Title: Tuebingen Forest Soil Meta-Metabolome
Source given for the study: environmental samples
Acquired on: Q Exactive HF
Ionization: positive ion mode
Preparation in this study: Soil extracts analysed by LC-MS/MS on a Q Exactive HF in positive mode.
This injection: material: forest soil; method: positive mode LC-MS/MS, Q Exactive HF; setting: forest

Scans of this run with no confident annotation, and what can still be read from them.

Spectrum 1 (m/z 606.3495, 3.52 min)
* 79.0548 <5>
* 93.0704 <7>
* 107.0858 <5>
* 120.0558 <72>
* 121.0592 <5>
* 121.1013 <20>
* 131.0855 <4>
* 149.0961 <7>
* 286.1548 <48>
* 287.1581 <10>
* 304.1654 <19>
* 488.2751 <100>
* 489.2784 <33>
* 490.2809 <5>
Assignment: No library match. No formula scored well. Low-mass fragments fit 120.0558 C6H6N3+, 107.0858 C8H11+, 93.0704 C7H9+, 79.0548 C6H7+.

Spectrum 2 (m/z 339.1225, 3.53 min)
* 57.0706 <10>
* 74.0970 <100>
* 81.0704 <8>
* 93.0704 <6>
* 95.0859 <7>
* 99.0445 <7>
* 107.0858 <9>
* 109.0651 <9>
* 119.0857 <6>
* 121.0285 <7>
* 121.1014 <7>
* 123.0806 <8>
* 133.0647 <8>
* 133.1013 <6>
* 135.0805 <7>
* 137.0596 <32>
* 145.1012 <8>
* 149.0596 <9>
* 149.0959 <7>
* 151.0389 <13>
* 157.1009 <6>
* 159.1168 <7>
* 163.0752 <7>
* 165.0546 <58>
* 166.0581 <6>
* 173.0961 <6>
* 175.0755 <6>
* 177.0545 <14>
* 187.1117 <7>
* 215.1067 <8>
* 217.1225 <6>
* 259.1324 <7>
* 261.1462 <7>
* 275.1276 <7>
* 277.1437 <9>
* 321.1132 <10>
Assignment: Tentative composition C20H19O5+. Estimated probability 0.81.

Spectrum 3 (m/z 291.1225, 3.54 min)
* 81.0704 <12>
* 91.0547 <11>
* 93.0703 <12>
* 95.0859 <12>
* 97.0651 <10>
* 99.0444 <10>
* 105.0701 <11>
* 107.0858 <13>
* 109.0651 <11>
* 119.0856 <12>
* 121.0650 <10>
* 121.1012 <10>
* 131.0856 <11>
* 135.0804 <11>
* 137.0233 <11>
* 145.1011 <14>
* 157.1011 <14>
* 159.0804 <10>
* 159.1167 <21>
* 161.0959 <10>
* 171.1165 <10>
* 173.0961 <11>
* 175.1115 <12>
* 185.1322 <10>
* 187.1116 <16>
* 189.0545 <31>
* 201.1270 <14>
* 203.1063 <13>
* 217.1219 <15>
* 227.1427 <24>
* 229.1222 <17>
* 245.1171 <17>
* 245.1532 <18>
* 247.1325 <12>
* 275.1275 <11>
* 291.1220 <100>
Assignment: C16H19O5+; most likely C16H18O5 as [M+H]+. No structure assigned. Estimated probability 0.82.

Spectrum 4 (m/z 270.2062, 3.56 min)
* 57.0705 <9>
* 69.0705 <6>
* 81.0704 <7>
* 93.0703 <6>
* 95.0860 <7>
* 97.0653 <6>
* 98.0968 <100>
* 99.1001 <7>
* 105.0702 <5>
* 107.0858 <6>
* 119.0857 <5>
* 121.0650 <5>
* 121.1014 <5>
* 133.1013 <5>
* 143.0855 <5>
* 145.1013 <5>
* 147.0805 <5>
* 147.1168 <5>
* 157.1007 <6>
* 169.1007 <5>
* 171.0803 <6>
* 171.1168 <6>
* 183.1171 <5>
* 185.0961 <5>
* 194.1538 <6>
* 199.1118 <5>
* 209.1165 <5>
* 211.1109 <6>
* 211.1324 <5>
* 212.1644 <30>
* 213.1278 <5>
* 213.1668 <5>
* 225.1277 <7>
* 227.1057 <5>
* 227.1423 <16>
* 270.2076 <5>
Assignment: Tentative composition C15H28NO3+. Estimated probability 0.88.

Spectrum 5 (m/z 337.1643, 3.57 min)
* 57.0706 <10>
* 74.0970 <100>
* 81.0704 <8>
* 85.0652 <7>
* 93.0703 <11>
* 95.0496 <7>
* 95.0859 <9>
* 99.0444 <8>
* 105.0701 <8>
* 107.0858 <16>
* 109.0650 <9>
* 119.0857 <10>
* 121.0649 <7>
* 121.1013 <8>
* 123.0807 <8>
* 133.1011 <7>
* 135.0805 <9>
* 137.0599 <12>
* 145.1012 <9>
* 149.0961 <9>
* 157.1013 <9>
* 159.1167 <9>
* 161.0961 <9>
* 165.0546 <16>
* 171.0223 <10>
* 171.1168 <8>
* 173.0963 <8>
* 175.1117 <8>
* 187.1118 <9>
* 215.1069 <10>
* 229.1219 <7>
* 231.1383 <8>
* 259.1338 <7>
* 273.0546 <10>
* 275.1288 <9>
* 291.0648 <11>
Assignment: C18H25O6+; most likely C18H24O6 as [M+H]+. No structure assigned. Some main peaks are unassigned, so the spectrum may be mixed.

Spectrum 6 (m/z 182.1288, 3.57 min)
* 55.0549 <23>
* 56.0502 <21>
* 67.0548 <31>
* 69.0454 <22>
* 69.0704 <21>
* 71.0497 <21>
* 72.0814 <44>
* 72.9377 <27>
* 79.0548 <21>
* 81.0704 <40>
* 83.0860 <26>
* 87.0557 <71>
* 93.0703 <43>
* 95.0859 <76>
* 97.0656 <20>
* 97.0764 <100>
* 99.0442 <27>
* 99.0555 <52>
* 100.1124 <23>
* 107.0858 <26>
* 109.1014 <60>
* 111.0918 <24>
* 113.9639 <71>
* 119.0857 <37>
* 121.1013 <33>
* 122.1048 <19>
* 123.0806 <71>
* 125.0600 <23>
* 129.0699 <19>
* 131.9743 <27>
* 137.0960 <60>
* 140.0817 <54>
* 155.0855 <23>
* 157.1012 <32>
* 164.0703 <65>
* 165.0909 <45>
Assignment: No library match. Ranked ion formulas (unconfirmed): C9H16N3O+ (score 0.55, explains 72%). Mass differences fit C3H6 to 140.0817. Low-mass fragments fit 140.0817 C6H10N3O+, 137.0960 C9H13O+, 109.1014 C8H13+, 99.0555 C4H7N2O+, 97.0764 C5H9N2+, 95.0859 C7H11+, 87.0557 C3H7N2O+, 72.0814 C4H10N+.

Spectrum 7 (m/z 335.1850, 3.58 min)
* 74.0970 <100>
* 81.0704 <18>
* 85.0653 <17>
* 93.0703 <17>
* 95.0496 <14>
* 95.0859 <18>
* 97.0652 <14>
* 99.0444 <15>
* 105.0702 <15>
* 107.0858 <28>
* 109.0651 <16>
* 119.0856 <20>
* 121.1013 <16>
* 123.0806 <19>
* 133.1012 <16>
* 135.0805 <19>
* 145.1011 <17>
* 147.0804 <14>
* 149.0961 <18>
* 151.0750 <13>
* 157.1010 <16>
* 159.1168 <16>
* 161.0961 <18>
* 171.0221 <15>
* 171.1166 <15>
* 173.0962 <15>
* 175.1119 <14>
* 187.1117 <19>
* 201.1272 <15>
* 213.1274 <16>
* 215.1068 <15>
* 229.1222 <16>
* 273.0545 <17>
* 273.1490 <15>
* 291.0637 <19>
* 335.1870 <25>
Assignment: Composition C19H27O5+; not identified further. Estimated probability 1.00.

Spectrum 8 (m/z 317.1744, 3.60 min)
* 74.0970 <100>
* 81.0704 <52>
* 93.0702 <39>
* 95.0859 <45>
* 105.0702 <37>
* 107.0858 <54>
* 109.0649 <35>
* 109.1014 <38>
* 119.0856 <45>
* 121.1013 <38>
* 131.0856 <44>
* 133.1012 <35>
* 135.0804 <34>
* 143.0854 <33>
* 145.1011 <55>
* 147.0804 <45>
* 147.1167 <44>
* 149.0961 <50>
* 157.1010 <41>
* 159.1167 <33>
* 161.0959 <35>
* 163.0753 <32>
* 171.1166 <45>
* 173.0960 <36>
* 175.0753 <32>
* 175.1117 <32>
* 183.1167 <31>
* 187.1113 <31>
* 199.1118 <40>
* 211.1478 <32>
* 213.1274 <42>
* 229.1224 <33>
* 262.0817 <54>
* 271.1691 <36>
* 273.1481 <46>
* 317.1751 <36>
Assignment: Tentative composition C19H25O4+. Estimated probability 0.90.

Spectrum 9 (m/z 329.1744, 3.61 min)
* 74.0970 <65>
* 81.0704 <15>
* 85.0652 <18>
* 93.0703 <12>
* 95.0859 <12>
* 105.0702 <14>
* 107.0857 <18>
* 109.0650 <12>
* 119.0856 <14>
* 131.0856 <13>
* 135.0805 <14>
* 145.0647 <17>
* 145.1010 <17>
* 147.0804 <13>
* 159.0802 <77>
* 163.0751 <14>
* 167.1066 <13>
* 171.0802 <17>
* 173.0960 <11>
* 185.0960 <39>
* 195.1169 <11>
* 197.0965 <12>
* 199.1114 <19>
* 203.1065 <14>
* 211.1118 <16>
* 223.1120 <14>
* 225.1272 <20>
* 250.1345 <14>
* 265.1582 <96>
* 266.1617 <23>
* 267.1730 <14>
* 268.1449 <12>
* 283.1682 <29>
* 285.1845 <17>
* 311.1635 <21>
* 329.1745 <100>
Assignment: Composition C20H25O4+; not identified further. Estimated probability 1.00.

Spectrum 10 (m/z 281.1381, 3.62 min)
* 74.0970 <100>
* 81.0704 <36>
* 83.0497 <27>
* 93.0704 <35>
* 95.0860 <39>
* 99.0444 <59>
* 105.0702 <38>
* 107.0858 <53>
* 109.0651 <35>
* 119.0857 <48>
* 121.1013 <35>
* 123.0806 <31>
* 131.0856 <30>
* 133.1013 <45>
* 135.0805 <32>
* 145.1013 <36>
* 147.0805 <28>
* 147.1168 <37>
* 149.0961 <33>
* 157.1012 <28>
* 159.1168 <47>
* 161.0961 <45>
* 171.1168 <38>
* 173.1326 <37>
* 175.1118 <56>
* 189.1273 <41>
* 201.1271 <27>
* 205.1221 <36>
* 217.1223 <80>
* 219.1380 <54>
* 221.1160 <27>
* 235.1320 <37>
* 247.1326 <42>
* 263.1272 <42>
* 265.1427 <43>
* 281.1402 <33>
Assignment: C15H21O5+; most likely C15H20O5 as [M+H]+. No structure assigned. Estimated probability 0.93.

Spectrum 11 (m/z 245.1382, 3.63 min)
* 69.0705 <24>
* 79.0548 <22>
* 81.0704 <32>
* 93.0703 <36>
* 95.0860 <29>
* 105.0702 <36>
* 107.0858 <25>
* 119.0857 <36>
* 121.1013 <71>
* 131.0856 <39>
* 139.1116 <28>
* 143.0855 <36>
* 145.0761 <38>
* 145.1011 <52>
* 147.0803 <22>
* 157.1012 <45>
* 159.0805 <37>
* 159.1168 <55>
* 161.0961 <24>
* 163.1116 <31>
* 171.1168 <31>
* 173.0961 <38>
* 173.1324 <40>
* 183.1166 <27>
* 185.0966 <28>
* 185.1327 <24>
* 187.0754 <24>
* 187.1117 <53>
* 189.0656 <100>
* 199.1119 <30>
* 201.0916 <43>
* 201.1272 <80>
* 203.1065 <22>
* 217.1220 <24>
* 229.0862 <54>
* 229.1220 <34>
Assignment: Composition C12H21O5+; not identified further. This ion alone may not settle the call.

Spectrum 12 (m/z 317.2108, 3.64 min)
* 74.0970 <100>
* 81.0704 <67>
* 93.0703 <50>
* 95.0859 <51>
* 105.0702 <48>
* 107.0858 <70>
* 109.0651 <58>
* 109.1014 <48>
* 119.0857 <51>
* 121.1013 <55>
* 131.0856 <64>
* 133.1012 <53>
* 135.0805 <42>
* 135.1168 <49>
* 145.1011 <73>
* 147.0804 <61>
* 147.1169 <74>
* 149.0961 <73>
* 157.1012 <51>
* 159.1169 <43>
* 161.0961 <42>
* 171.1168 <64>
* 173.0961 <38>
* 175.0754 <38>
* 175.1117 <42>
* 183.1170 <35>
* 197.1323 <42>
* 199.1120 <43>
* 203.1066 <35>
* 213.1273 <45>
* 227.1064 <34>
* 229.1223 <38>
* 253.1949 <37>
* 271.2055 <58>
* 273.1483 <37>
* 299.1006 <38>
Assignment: C20H29O3+; most likely C20H28O3 as [M+H]+. No structure assigned. Estimated probability 0.88.
Structure candidates for C20H28O3 [M+H]+, most likely first: CC1=CCCC2(C)OC2CCC(C)=CC2OC(=O)C(C)=C2CC1: 0.08; CC(C)c1ccc2c(c1)C(O)CC1C(C)(C(=O)O)CCCC21C: 0.03; none of these: 0.89

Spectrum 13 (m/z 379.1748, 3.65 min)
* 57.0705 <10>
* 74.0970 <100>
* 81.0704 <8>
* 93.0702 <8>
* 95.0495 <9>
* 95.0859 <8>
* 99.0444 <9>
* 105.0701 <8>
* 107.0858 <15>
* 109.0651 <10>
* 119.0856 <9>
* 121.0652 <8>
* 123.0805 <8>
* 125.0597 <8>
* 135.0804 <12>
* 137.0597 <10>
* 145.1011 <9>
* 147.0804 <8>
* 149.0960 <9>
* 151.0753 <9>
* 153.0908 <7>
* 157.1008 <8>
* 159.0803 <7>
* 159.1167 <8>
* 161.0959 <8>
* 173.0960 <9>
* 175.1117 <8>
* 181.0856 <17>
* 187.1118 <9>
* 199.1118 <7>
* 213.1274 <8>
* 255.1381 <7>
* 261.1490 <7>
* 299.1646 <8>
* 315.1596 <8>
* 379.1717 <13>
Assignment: C20H27O7+; most likely C20H26O7 as [M+H]+. No structure assigned. Some main peaks are unassigned, so the spectrum may be mixed.

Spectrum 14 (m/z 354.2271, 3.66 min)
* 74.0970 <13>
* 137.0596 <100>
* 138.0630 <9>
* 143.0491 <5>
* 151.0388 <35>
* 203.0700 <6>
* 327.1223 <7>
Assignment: Tentative composition C19H32NO5+. Estimated probability 0.79.

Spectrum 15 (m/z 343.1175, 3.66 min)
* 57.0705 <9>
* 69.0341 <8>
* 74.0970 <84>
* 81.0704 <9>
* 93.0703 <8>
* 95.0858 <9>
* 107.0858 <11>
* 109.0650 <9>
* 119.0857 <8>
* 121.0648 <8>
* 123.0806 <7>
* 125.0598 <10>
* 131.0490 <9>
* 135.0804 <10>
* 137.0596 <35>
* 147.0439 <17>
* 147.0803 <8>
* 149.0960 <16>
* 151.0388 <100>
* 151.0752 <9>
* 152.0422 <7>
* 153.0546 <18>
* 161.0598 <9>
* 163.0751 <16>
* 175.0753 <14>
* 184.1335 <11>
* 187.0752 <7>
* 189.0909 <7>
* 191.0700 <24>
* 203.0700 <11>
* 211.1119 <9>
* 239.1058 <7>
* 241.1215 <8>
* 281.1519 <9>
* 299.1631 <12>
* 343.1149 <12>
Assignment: C19H19O6+; most likely C19H18O6 as [M+H]+. No structure assigned. Estimated probability 0.83.
Structure candidates for C19H18O6 [M+H]+, most likely first: Mundoserone, COc1ccc2c(c1)OC1COc3cc(OC)c(OC)cc3C1C2=O: 0.05; sesamin monocatechol, Oc1ccc(C2OCC3C(c4ccc5c(c4)OCO5)OCC23)cc1O: 0.05; none of these: 0.90

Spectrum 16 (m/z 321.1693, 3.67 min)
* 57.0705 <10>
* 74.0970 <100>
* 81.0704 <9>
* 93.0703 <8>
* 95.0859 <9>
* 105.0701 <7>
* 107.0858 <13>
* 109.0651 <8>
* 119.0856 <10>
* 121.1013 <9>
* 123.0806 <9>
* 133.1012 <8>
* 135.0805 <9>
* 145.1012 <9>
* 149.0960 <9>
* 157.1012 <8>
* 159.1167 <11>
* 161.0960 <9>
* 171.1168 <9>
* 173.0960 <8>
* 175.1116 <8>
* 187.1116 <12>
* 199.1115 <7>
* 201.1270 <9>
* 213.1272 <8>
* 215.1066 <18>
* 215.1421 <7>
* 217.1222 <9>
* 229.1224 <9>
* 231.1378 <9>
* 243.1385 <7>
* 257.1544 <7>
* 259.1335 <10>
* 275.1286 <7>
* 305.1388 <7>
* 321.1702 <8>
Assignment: Tentative composition C18H25O5+. Some main peaks are unassigned, so the spectrum may be mixed.
